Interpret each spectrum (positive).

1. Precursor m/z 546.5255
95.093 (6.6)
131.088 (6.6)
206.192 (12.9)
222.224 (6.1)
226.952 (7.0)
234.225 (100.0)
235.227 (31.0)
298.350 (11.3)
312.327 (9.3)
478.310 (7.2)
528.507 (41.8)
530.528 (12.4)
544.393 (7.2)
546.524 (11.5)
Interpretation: Tentative composition C36H68NO2+. Observed at 10.1 min.

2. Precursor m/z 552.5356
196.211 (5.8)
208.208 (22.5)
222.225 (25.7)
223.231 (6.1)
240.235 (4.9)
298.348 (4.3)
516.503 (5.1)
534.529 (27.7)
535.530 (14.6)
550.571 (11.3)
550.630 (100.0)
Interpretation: Tentative composition C35H70NO3+. Some main peaks are unassigned, so the spectrum may be mixed. Observed at 10.1 min.

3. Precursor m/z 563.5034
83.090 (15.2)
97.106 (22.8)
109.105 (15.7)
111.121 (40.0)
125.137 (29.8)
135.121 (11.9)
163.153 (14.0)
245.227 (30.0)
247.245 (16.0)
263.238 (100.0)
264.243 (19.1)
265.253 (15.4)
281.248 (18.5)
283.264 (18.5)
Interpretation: Composition C36H67O4+; not identified further. A better scan would help confirm this. Observed at 10.1 min.

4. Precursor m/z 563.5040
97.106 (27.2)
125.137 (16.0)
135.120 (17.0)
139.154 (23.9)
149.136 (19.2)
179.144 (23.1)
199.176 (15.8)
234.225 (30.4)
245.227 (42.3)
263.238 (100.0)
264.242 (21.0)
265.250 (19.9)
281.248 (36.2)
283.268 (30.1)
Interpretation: Composition C36H67O4+; not identified further. Some main peaks are unassigned, so the spectrum may be mixed. Observed at 10.1 min.

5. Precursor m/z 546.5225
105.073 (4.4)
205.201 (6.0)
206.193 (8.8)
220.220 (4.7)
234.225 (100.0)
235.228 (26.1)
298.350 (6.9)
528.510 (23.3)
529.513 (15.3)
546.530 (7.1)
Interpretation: Tentative composition C36H68NO2+. A better scan would help confirm this. Some main peaks are unassigned, so the spectrum may be mixed. Observed at 10.1 min.

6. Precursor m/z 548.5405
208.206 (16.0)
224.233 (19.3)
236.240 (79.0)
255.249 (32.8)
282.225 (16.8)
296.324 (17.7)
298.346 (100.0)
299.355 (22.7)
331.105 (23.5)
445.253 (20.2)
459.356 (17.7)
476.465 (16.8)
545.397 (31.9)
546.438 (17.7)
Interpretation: Likely the lipid Cer 36:1;O2 (C36H71NO3, [M+H-H2O]+). Some main peaks are unassigned, so the spectrum may be mixed. Observed at 10.4 min.

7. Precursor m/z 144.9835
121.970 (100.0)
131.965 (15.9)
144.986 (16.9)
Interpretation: Tentative composition C5H2N2NaS+. A better scan would help confirm this. Some main peaks are unassigned, so the spectrum may be mixed. Observed at 10.3 min.

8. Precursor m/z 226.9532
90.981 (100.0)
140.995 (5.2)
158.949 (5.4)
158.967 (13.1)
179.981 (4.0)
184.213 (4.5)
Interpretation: Probably not a sample metabolite as such: salt cluster ion, C3HO4F3Na3+. Observed at 10.4 min.

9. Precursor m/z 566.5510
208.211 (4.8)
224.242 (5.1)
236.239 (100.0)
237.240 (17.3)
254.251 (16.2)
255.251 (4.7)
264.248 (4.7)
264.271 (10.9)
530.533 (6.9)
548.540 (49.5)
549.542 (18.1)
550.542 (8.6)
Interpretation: C36H72NO3+; most likely C36H71NO3 as [M+H]+. No structure assigned. Observed at 10.4 min.
Peak assignments: 236.239 = C16H30N+; 530.533 = C36H68NO+ (2 H2O lost); 548.540 = C36H70NO2+ (H2O lost)

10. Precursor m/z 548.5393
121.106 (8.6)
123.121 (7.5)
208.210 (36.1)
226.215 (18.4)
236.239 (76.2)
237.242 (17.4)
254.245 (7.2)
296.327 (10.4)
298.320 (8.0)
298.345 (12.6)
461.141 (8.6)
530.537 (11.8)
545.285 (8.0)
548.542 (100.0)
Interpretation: Tentative composition C36H70NO2+. A better scan would help confirm this. Observed at 10.5 min.

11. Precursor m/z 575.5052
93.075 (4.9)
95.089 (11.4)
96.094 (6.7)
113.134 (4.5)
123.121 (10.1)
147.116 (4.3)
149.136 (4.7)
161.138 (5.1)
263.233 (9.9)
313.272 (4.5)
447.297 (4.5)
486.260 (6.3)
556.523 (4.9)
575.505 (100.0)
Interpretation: Tentative composition C37H67O4+. The call may need more than this one scan. Observed at 10.4 min.

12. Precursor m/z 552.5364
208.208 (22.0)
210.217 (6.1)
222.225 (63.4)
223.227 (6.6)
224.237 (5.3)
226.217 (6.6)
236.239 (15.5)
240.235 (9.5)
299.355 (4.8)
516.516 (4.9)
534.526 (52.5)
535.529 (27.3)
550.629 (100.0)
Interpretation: Tentative composition C35H70NO3+. Some main peaks are unassigned, so the spectrum may be mixed. Observed at 10.1 min.

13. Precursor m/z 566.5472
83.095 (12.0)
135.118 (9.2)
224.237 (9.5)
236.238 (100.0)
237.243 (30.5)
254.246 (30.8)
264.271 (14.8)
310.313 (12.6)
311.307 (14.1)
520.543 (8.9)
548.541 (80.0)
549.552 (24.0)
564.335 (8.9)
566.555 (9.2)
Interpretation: Tentatively the lipid Cer 36:1;O2 (C36H71NO3, [M+H]+). Observed at 10.4 min.
Peak assignments: 135.118 = C10H15+; 224.237 = C15H30N+; 236.238 = C16H30N+; 254.246 = C16H32NO+; 310.313 = C20H40NO+; 520.543 = C35H70NO+ (CH2O2 lost); 548.541 = C36H70NO2+ (H2O lost); 566.555 = C36H72NO3+ precursor

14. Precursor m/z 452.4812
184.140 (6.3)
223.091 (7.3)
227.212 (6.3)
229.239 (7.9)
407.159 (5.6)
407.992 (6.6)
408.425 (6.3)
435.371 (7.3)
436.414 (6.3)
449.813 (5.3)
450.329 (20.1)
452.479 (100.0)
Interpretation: Tentative composition C30H62NO+. A better scan would help confirm this. Observed at 10.4 min.

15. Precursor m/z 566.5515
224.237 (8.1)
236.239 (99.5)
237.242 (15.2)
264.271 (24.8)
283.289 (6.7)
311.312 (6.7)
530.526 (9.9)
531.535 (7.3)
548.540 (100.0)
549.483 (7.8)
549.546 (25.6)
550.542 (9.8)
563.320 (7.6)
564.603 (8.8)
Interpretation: C36H72NO3+; most likely C36H71NO3 as [M+H]+. No structure assigned. Observed at 10.4 min.
Peak assignments: 224.237 = C15H30N+; 236.239 = C16H30N+; 264.271 = C18H34N+; 530.526 = C36H68NO+ (2 H2O lost); 548.540 = C36H70NO2+ (H2O lost)

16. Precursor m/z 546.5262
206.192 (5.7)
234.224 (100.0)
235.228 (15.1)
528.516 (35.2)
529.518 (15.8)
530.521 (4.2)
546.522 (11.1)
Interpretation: Tentative composition C36H68NO2+. Some main peaks are unassigned, so the spectrum may be mixed. Observed at 10.1 min.

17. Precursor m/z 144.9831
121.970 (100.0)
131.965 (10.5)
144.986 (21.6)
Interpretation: Tentative composition C5H2N2NaS+. A better scan would help confirm this. Some main peaks are unassigned, so the spectrum may be mixed. Observed at 10.5 min.

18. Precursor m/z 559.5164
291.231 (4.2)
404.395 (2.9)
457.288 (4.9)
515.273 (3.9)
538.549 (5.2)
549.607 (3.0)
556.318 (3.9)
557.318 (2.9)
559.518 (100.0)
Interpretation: Tentative composition C34H68N2NaO2+. Another ion of the same compound would help confirm this. Observed at 10.4 min.

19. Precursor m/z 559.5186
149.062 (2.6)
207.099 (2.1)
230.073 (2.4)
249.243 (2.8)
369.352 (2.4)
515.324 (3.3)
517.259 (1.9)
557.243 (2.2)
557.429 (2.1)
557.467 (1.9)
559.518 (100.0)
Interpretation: Tentative composition C34H68N2NaO2+. Another ion of the same compound would help confirm this. Observed at 10.3 min.

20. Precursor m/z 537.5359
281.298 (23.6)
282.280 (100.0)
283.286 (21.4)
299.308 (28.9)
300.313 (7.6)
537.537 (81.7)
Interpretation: Tentatively N-[2-(hexadecanoylamino)ethyl]hexadecanamide, CCCCCCCCCCCCCCCC(=O)NCCNC(=O)CCCCCCCCCCCCCCC or a related isomer (C34H68N2O2, [M+H]+). Observed at 10.4 min.
Chance of each structure for C34H68N2O2 [M+H]+: 67% N-[2-(hexadecanoylamino)ethyl]hexadecanamide, CCCCCCCCCCCCCCCC(=O)NCCNC(=O)CCCCCCCCCCCCCCC; 33% not listed
Peak assignments: 281.298 = C18H37N2+; 282.280 = C18H36NO+; 299.308 = C18H39N2O+; 537.537 = C34H69N2O2+ precursor

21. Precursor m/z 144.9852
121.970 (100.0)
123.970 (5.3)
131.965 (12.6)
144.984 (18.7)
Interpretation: Tentative composition C5H2N2NaS+. Some main peaks are unassigned, so the spectrum may be mixed. Observed at 10.2 min.

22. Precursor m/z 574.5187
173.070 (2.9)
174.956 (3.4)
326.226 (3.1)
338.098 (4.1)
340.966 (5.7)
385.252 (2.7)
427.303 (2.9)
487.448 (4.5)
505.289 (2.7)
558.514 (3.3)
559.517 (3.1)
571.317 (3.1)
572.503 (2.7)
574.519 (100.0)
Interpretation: Tentative composition C35H69NNaO3+. Another ion of the same compound would help confirm this. Observed at 10.1 min.

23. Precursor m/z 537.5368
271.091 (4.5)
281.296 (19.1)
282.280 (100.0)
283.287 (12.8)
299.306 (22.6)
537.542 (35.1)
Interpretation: Tentatively N-[2-(hexadecanoylamino)ethyl]hexadecanamide, CCCCCCCCCCCCCCCC(=O)NCCNC(=O)CCCCCCCCCCCCCCC or a related isomer (C34H68N2O2, [M+H]+). Observed at 10.4 min.
Chance of each structure for C34H68N2O2 [M+H]+: 66% N-[2-(hexadecanoylamino)ethyl]hexadecanamide, CCCCCCCCCCCCCCCC(=O)NCCNC(=O)CCCCCCCCCCCCCCC; 34% not listed
Peak assignments: 281.296 = C18H37N2+; 282.280 = C18H36NO+; 299.306 = C18H39N2O+

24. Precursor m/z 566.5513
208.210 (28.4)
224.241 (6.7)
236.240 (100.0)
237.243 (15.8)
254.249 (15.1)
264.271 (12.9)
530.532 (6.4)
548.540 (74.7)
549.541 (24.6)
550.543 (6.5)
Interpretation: Composition C36H72NO3+; not identified further. A better scan would help confirm this. Some main peaks are unassigned, so the spectrum may be mixed. Observed at 10.5 min.

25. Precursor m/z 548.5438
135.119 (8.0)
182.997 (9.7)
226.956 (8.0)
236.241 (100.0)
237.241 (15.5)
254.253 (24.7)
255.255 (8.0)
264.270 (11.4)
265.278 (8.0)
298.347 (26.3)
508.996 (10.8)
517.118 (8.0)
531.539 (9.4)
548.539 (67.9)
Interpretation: Tentative composition C36H70NO2+. A better scan would help confirm this. Some main peaks are unassigned, so the spectrum may be mixed. Observed at 10.4 min.

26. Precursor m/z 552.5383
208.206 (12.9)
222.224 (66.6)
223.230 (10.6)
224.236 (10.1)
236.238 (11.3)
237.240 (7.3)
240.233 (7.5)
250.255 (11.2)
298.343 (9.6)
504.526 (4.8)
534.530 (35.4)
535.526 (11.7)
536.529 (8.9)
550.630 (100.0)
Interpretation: Tentative composition C35H70NO3+. Some main peaks are unassigned, so the spectrum may be mixed. Observed at 10.1 min.

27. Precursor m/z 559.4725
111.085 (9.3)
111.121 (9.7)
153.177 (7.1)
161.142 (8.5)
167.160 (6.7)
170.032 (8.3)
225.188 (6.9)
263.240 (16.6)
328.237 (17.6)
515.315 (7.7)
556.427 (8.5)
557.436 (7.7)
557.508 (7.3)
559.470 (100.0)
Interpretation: Tentative composition C36H63O4+. A better scan would help confirm this. Observed at 10.0 min.

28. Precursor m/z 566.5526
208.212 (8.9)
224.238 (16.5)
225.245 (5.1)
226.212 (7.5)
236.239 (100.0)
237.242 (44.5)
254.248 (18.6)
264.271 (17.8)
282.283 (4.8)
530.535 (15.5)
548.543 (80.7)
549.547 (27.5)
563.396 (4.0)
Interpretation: C36H72NO3+; most likely C36H71NO3 as [M+H]+. No structure assigned. Observed at 10.4 min.
Peak assignments: 224.238 = C15H30N+; 236.239 = C16H30N+; 254.248 = C16H32NO+; 264.271 = C18H34N+; 548.543 = C36H70NO2+ (H2O lost)

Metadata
Organism: Homo sapiens
Mass spectrometer: impact
Sample metadata: extract: ethanol-water (9:1); clinical group: healthy; time: day 18; material: feces; method: C18 reverse phase, ESI positive, Maxis Impact HD
Data set: Malawi Legume Study
